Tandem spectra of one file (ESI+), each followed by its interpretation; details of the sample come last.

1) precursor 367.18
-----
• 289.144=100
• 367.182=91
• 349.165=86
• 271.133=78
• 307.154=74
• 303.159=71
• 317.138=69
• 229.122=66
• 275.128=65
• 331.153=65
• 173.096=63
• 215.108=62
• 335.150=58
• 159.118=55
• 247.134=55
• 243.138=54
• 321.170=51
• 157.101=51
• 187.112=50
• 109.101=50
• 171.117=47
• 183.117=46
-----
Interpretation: Probably not a sample metabolite as such: calcium adduct ion, CaC18H31O5+. Retention 441 s.

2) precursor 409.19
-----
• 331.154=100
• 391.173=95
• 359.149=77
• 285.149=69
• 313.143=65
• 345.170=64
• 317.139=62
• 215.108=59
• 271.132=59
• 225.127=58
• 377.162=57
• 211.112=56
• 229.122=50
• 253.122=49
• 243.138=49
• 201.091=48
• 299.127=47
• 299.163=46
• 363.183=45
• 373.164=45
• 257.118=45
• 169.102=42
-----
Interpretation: Probably not a sample metabolite as such: calcium adduct ion, CaC17H36NO5Cl+. Retention 437 s.

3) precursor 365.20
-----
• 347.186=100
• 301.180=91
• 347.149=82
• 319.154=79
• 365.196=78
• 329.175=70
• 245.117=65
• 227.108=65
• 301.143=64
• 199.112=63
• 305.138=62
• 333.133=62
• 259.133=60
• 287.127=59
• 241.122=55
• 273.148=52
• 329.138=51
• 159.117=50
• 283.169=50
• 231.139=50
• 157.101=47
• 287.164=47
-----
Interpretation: Probably not a sample metabolite as such: calcium adduct ion, CaC16H36NO3Cl+. Retention 428 s.

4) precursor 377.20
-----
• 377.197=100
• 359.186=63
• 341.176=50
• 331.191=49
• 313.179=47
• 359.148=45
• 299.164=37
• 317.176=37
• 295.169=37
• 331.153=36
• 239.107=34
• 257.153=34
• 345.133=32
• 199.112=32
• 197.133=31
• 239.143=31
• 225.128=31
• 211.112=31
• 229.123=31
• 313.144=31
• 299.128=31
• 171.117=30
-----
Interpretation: Probably not a sample metabolite as such: calcium adduct ion, CaC17H36NO3Cl+. Retention 449 s.

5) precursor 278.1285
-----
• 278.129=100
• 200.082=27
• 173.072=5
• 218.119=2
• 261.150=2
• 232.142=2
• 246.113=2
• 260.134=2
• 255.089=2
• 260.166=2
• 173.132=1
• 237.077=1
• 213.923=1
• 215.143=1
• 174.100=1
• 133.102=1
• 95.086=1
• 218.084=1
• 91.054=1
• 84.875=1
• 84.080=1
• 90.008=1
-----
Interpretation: Small ions: 173.132 C13H17+. No confident formula. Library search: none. Retention 443 s.

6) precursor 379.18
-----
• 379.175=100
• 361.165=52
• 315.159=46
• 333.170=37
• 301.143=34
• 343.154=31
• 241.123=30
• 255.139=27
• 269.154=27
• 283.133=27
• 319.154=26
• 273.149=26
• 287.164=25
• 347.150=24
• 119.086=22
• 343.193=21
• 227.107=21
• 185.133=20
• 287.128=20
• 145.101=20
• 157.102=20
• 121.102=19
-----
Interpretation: Probably not a sample metabolite as such: calcium adduct ion, CaC16H34NO4Cl+. Retention 427 s.

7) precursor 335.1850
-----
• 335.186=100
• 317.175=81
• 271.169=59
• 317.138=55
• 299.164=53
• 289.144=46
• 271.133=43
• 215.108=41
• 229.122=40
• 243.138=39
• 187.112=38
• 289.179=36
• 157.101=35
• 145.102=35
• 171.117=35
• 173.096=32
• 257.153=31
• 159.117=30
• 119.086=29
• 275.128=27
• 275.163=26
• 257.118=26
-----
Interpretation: Small ions: 171.117 C13H15+, 159.117 C12H15+, 145.102 C11H13+, 119.086 C9H11+. No confident formula. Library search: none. Retention 437 s.

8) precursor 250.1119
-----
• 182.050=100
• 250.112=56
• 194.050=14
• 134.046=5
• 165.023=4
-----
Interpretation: No confident formula. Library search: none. Retention 426 s.

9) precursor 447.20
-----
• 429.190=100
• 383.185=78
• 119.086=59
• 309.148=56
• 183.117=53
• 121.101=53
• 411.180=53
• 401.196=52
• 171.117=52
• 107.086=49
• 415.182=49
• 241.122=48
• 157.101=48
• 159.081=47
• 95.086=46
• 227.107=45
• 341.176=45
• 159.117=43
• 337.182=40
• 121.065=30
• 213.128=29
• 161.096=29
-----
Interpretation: Small ions: 171.117 C13H15+, 159.117 C12H15+, 121.101 C9H13+, 119.086 C9H11+, 107.086 C8H11+, 95.086 C7H11+. No confident formula. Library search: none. Retention 425 s.

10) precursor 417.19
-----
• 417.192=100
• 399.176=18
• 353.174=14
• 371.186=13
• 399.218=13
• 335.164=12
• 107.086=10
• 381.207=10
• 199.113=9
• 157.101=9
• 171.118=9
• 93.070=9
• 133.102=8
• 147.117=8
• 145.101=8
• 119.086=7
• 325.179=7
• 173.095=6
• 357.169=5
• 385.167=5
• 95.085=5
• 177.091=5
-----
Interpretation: Small ions: 171.118 C13H15+, 147.117 C11H15+, 145.101 C11H13+, 133.102 C10H13+, 119.086 C9H11+, 107.086 C8H11+, 95.085 C7H11+, 93.070 C7H9+. No confident formula. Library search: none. Retention 441 s.

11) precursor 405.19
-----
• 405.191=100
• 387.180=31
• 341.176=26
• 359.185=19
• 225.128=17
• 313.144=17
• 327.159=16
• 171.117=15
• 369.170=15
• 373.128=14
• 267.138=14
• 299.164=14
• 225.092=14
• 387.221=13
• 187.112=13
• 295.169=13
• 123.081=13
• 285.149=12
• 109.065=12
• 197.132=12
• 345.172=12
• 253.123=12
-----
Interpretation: Small ions: 171.117 C13H15+, 123.081 C8H11O+. No confident formula. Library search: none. Retention 445 s.

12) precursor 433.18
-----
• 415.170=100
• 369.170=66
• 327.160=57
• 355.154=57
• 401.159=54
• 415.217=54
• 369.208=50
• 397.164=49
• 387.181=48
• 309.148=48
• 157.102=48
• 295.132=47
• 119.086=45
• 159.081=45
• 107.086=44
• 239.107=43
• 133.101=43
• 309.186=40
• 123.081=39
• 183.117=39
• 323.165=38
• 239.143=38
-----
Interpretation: Small ions: 133.101 C10H13+, 119.086 C9H11+, 107.086 C8H11+. No confident formula. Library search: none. Retention 429 s.

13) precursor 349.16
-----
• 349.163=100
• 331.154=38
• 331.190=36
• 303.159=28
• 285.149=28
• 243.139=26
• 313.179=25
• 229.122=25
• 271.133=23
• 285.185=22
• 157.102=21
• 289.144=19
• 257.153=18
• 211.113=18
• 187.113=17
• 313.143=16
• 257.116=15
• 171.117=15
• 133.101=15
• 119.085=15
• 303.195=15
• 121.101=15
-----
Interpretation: Probably not a sample metabolite as such: calcium adduct ion, CaC14H31NO4S+. Retention 453 s.

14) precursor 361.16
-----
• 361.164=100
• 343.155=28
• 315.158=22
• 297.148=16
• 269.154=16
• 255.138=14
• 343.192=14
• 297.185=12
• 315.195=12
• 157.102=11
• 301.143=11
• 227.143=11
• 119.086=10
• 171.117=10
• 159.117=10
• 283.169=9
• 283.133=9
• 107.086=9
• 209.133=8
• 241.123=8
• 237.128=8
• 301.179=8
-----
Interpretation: Small ions: 171.117 C13H15+, 159.117 C12H15+, 119.086 C9H11+, 107.086 C8H11+. No confident formula. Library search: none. Retention 438 s.

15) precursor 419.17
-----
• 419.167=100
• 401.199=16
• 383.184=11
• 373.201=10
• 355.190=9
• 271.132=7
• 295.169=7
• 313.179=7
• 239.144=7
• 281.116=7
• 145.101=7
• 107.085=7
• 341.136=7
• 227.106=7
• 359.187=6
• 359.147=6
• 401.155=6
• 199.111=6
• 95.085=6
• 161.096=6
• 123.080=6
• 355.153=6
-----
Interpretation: Small ions: 145.101 C11H13+, 107.085 C8H11+, 95.085 C7H11+. No confident formula. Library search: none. Retention 439 s.

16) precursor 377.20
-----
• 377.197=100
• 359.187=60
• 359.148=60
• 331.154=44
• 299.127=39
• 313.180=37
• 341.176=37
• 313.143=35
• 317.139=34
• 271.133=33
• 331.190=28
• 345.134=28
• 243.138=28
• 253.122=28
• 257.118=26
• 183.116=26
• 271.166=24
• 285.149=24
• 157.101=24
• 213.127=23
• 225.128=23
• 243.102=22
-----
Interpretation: Probably not a sample metabolite as such: calcium adduct ion, CaC17H36NO3Cl+. Retention 420 s.

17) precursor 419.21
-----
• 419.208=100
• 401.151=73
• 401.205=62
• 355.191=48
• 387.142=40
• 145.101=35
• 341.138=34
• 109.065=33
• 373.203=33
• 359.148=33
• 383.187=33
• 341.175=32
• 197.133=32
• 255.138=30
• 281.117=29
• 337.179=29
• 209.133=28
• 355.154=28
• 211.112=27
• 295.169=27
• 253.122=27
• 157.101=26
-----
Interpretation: Small ions: 145.101 C11H13+. No confident formula. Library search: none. Retention 434 s.

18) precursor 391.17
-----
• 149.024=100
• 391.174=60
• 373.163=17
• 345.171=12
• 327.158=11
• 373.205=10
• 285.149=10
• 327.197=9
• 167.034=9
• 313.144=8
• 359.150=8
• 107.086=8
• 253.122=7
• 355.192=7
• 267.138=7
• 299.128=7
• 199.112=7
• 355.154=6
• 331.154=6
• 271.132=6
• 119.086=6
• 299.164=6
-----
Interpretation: Small ions: 119.086 C9H11+, 107.086 C8H11+. No confident formula. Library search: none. Retention 438 s.

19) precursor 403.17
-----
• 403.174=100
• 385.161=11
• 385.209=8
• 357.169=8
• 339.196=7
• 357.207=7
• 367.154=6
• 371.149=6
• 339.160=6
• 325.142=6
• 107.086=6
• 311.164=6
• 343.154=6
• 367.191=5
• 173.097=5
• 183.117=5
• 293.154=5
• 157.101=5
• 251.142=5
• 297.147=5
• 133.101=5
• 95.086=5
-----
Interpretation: Small ions: 133.101 C10H13+, 107.086 C8H11+, 95.086 C7H11+. No confident formula. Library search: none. Retention 422 s.

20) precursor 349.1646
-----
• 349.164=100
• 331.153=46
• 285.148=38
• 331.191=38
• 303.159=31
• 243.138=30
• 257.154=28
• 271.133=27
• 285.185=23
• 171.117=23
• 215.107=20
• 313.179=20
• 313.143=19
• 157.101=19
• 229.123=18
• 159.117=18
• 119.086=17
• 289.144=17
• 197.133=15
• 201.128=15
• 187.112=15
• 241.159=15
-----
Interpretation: Small ions: 171.117 C13H15+, 159.117 C12H15+, 119.086 C9H11+. No confident formula. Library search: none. Retention 433 s.

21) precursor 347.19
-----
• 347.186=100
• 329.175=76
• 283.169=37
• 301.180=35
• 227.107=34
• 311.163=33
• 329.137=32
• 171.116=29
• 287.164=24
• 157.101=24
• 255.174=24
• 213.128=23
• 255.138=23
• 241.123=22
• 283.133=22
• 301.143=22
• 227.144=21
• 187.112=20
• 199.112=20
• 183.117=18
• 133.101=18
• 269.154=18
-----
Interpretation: Small ions: 171.116 C13H15+, 133.101 C10H13+. No confident formula. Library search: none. Retention 433 s.

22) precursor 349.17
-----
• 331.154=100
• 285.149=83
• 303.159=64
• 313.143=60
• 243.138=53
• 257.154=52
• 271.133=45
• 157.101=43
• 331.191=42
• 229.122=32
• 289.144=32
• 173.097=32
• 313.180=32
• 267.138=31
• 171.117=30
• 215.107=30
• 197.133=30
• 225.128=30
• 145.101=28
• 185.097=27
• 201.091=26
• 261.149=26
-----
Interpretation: Small ions: 171.117 C13H15+, 145.101 C11H13+. No confident formula. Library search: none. Retention 416 s.

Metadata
Source given for the study: environmental samples
Acquired on: Q Exactive
Study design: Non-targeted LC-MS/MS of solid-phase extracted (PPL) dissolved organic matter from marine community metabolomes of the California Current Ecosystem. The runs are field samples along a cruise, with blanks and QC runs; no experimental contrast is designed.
Material: seawater dissolved organic matter
Method: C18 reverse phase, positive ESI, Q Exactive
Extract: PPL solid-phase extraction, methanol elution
Latitude and longitude as deposited: 34.85 N, 121.52 W
Dataset: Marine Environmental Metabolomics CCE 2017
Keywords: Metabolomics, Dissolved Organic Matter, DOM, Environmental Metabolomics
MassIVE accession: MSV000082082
